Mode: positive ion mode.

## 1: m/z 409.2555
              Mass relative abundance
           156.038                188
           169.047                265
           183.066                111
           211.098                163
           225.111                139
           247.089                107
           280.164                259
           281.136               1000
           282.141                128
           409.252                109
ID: Tentative composition C21H38NaO6+. Observed at 347 s.

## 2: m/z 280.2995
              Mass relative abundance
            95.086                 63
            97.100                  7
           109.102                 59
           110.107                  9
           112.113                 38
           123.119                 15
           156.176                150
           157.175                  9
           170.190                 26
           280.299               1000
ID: Ion formula C19H38N+; adduct and structure open. Observed at 342 s.

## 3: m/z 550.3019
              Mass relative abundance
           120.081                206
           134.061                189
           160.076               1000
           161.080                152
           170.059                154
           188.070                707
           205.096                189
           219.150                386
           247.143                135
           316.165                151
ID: Likely formula C30H39N5O5 ([M+H]+, ion C30H40N5O5+). Observed at 348 s.

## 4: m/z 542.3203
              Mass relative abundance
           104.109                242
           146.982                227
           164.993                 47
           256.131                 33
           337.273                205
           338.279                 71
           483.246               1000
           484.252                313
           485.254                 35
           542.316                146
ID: Tentative composition C26H50NNaO7P+. A better scan would help confirm this. Observed at 349 s.

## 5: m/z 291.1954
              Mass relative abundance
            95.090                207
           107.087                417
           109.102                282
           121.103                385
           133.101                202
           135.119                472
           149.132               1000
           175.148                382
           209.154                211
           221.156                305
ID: Ion formula C18H27O3+; adduct and structure open. A better scan would help confirm this. Observed at 331 s.

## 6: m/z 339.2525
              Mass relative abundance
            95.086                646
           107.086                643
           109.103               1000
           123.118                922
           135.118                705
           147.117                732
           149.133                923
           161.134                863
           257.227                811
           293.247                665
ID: Precursor loses CH2O2 to 293.247. Likely formula C20H34O4 ([M+H]+, ion C20H35O4+). Observed at 343 s.

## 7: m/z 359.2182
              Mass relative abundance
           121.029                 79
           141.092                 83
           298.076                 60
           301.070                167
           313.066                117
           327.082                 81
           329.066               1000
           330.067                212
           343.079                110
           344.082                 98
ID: Tentative composition C20H32NaO4+. Some main peaks are unassigned, so the spectrum may be mixed. Observed at 334 s.

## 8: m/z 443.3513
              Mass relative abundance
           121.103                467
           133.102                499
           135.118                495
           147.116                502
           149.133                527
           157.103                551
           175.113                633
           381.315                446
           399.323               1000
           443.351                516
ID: Tentative composition C29H47O3+. A better scan would help confirm this. Observed at 340 s.

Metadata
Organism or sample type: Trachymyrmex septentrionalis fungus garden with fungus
Acquired on: maXis
Sample metadata: method: C18 reverse phase, ESI positive, maXis Q-TOF; strain: JKS1884; material: fungus garden; extract: dichloromethane-methanol 2:1
Dataset: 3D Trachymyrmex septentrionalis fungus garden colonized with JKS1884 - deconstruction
